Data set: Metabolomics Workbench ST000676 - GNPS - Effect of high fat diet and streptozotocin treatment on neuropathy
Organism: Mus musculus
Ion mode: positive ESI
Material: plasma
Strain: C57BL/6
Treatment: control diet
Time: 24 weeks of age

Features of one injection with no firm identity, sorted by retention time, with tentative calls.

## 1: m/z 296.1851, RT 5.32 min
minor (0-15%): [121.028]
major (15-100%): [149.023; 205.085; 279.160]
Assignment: Tentatively Dibutyl phthalate, CCCCOC(=O)c1ccccc1C(=O)OCCCC or a related isomer (C16H22O4, [M+NH4]+). Likely class: Benzene and substituted derivatives. Estimated probability 0.53.
Candidates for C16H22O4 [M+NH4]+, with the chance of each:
Dibutyl phthalate, CCCCOC(=O)c1ccccc1C(=O)OCCCC 0.53
Diisobutyl phthalate, CC(C)COC(=O)c1ccccc1C(=O)OCC(C)C 0.03
none of these 0.44
Peak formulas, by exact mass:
279.160: C16H23O4+ (NH3 lost)
149.023: C8H5O3+ (C8H21NO lost)

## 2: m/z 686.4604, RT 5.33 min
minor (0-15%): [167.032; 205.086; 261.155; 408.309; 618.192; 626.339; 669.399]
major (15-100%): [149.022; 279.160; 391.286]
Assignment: Best ion formula, uncertain: C40H64NO8+. Another ion of the same compound would help confirm this. Estimated probability 0.68.
Peak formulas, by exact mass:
408.309: C24H42NO4+
391.286: C24H39O4+
279.160: C16H23O4+
205.086: C12H13O3+
149.022: C8H5O3+

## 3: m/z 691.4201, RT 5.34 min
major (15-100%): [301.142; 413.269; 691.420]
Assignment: Likely formula C40H60O8 ([M+Na]+, ion C40H60NaO8+). Estimated probability 0.73.
Candidates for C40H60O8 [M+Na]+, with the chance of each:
CCC(C)C(=O)c1c(O)c(CC=C(C)C)c(O)c(C(CCCCC(C)C)c2c(O)c(CC=C(C)C)c(O)c(C(O)C(C)CC)c2O)c1O (in silico) 0.17
none of these 0.83
Peak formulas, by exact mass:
691.420: C40H60NaO8+ (precursor)
413.269: C26H37O4+

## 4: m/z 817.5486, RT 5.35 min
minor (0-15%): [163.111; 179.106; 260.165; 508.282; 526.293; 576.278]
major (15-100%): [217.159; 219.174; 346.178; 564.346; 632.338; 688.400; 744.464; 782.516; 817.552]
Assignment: Likely formula C48H69N3O7 ([M+NH4]+, ion C48H73N4O7+). Estimated probability 0.74.
Candidates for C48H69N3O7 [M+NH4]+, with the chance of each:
CC(C)(C)c1cc(Cn2c(=O)n(Cc3cc(C(C)(C)C)c(O)c(C(C)(C)C)c3)c(=O)n(C(O)c3cc(C(C)(C)C)c(O)c(C(C)(C)C)c3)c2=O)cc(C(C)(C)C)c1O (in silico) 0.12
CC(C)(C)c1cc(Cn2c(=O)n(Cc3cc(C(C)(C)C)c(O)c(C(C)(C)C)c3)c(=O)n(Cc3cc(C(C)(C)C)c(O)c(C(C)(C)CO)c3)c2=O)cc(C(C)(C)C)c1O (in silico) 0.04
none of these 0.84
Peak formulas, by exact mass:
817.552: C48H73N4O7+ (precursor)
688.400: C40H54N3O7+ (C8H19N lost)
564.346: C33H46N3O5+
260.165: C16H22NO2+
219.174: C15H23O+
217.159: C15H21O+

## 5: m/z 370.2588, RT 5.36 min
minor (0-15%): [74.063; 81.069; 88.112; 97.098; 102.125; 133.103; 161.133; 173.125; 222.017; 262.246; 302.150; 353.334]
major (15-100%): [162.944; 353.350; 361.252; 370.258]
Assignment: Small ions: 161.133 C12H17+, 88.112 C5H14N+.

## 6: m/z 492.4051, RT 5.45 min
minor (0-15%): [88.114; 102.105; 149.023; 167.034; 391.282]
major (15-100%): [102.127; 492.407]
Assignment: Best ion formula, uncertain: C30H54NO4+. Estimated probability 0.81.
Peak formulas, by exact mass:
492.407: C30H54NO4+ (precursor)
391.282: C24H39O4+ (C6H15N lost)
149.023: C8H5O3+

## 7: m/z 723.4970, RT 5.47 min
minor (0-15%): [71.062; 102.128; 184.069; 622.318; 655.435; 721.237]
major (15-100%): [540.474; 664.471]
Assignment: Best ion formula, uncertain: C39H73NaO8P+. Another ion of the same compound would help confirm this.

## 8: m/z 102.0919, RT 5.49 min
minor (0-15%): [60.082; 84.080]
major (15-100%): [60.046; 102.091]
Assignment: Best ion formula, uncertain: C5H12NO+.

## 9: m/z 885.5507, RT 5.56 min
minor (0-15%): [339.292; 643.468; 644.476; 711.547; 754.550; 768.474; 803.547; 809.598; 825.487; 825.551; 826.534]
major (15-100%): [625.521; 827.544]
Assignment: Likely formula C47H81O13P ([M+H]+, ion C47H82O13P+). Estimated probability 0.82.
Peak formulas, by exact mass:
827.544: C45H80O11P+ (C2H2O2 lost)
625.521: C41H69O4+

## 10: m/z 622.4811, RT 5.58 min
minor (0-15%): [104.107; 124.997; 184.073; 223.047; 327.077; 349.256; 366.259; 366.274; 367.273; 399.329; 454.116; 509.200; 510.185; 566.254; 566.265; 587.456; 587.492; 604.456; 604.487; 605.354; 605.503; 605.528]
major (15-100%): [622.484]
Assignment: Best ion formula, uncertain: C33H69NO7P+.

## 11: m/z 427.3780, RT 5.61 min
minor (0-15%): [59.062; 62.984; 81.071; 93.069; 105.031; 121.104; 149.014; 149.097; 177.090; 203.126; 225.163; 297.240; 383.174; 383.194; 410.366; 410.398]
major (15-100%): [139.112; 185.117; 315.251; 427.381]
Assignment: Likely formula C26H50O4 ([M+H]+, ion C26H51O4+). Likely class: Fatty Acyls. A better scan would help confirm this. Estimated probability 0.90.
Candidates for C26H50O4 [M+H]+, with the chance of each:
Dioctyl sebacate, CCCCCCCCOC(=O)CCCCCCCCC(=O)OCCCCCCCC 0.08
bis (2ethylhexyl) sebacate, CCCCC(CC)COC(=O)CCCCCCCCC(=O)OCC(CC)CCCC 0.06
none of these 0.86
Peak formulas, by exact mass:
427.381: C26H51O4+ (precursor)
315.251: C18H35O4+ (C8H16 lost)
185.117: C10H17O3+
149.097: C10H13O+
139.112: C9H15O+

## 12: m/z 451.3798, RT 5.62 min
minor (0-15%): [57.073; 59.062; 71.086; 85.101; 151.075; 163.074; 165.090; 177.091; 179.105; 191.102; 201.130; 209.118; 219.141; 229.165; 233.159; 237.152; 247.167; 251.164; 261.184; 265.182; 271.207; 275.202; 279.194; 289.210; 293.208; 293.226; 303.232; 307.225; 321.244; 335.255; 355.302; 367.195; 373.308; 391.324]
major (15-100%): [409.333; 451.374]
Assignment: Precursor loses C3H6 to 409.333. Small ions: 85.101 C6H13+, 71.086 C5H11+.

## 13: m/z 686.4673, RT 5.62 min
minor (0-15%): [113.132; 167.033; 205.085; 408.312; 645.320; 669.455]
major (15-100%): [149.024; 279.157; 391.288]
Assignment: Best ion formula, uncertain: C40H64NO8+. Another ion of the same compound would help confirm this. Estimated probability 0.61.
Peak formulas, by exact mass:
391.288: C27H37NO+•
279.157: C16H23O4+
205.085: C12H13O3+
167.033: C8H7O4+
149.024: C8H5O3+

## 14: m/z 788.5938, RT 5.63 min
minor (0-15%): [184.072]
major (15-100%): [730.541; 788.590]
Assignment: Best ion formula, uncertain: C42H83N3O8P+. Estimated probability 0.58.
Candidates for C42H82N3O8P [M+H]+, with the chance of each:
CCCCCCCCCCCCCCCC(=O)OCC(COP(=O)([O-])OCC[N+](C)(C)C)OC(=O)CCCCCCCCCCCCC1(CCCC)N=N1 0.14
CCCCCCCCCCCCCCCCCC(=O)OCC(COP(=O)([O-])OCC[N+](C)(C)C)OC(=O)CCCCCCCCCCC1(CCCC)N=N1 0.05
CCCCCCCCCCCCCCCCCC(=O)OCC(COP(=O)([O-])OCC[N+](C)(C)C)OC(=O)CCCCC1(CCCCCCCCCC)N=N1 0.03
none of these 0.78
Peak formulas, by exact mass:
788.590: C42H83N3O8P+ (precursor)
730.541: C40H77NO8P+ (C2H6N2 lost)

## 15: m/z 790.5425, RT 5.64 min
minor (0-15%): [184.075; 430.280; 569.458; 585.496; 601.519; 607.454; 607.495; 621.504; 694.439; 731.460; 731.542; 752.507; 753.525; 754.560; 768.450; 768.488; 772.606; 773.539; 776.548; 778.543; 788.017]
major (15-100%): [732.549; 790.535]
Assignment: Best ion formula, uncertain: C43H78NNaO8P+. A better scan would help confirm this.

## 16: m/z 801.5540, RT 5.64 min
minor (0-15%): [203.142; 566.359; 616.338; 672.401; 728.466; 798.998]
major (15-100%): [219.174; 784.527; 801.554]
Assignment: Tentatively Irganox 3114, CC(C)(C)c1cc(Cn2c(=O)n(Cc3cc(C(C)(C)C)c(O)c(C(C)(C)C)c3)c(=O)n(Cc3cc(C(C)(C)C)c(O)c(C(C)(C)C)c3)c2=O)cc(C(C)(C)C)c1O (C48H69N3O6, [M+NH4]+). Likely class: Benzene and substituted derivatives. Estimated probability 0.66.
Candidates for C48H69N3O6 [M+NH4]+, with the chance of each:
Irganox 3114, CC(C)(C)c1cc(Cn2c(=O)n(Cc3cc(C(C)(C)C)c(O)c(C(C)(C)C)c3)c(=O)n(Cc3cc(C(C)(C)C)c(O)c(C(C)(C)C)c3)c2=O)cc(C(C)(C)C)c1O 0.66
none of these 0.34
Peak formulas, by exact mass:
801.554: C48H73N4O6+ (precursor)
784.527: C48H70N3O6+ (NH3 lost)
728.466: C44H62N3O6+ (C4H11N lost)
219.174: C15H23O+
203.142: C14H19O+
